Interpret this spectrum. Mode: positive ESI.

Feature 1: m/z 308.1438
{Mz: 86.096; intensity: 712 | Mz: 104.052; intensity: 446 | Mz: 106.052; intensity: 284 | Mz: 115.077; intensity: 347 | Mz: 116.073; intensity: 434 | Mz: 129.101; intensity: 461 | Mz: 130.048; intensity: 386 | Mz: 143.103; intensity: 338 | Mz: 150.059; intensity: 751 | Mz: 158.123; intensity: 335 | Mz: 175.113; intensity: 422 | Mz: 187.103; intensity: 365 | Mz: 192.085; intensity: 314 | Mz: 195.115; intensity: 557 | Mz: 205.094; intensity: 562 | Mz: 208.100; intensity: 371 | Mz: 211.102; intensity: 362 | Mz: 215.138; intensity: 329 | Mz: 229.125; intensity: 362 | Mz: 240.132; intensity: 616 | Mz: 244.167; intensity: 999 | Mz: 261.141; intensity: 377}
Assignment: By mass alone: 86.096 C5H12N+. Elutes at 117 s.

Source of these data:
Organism: Staphylococcus hominis
Acquired on: maXis
Study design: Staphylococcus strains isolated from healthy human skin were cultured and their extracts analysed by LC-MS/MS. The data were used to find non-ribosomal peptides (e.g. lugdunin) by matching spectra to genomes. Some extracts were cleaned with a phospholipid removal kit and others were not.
Medium: Tryptic Soy Broth
Extract: methanol
Setting: healthy human skin isolate
Material: bacterial culture supernatant extract
Project: Staphylococcus healthy skin isolates
Repository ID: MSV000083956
